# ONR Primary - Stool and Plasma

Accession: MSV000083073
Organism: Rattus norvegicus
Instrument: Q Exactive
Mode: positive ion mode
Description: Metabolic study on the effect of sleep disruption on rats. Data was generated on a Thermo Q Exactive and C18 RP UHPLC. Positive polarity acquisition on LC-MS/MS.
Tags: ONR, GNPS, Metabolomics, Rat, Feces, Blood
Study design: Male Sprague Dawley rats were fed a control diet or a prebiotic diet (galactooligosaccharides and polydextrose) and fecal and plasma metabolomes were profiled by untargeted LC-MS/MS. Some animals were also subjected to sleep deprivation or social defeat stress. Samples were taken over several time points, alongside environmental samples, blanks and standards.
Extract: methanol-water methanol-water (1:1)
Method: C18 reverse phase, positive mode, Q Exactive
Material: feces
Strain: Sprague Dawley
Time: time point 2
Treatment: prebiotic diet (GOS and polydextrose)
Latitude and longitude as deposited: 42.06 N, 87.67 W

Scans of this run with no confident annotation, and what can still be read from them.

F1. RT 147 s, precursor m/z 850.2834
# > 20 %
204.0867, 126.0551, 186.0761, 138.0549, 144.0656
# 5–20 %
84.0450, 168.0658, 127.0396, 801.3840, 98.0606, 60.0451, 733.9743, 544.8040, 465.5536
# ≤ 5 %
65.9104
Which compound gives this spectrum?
Small ions: 168.0658 C8H10NO3+, 144.0656 C6H10NO3+, 138.0549 C7H8NO2+, 127.0396 C6H7O3+, 126.0551 C6H8NO2+, 98.0606 C5H8NO+, 84.0450 C4H6NO+. Often a marker: 84.0450 (glutamate or glutamine fragment); isomers are possible.

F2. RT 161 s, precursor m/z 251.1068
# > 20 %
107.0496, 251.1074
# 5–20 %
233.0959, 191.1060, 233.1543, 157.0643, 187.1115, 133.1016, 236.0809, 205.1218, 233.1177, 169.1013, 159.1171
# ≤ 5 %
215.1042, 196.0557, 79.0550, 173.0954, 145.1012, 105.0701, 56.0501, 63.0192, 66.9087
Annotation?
Tentative composition C17H15O2+.
Assigned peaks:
- 79.0550 C6H7+
- 107.0496 C7H7O+
- 157.0643 C11H9O+ (loss of C6H6O)
- 169.1013 C13H13+ (loss of C4H2O2)
- 233.0959 C17H13O+ (loss of H2O)
- 251.1074 precursor

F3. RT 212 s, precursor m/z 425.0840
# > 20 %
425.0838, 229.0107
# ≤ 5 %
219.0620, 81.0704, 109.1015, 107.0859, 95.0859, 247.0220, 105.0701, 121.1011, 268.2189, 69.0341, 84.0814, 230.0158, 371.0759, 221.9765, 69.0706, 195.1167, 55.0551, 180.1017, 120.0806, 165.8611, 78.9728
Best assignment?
Tentative composition C20H18NaO9+.
Assigned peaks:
- 55.0551 C4H7+
- 69.0341 C4H5O+
- 69.0706 C5H9+
- 81.0704 C6H9+
- 95.0859 C7H11+
- 105.0701 C8H9+
- 107.0859 C8H11+
- 109.1015 C8H13+
- 121.1011 C9H13+
- 195.1167 C15H15+
- 229.0107 C10H6NaO5+
- 247.0220 C10H8NaO6+
- 371.0759 C19H15O8+ (loss of CH3NaO)
- 425.0838 precursor

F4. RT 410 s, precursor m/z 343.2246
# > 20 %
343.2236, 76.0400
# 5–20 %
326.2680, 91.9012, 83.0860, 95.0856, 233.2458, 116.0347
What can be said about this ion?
The ion is C20H32NaO3+. Another ion of the same compound would help confirm this.
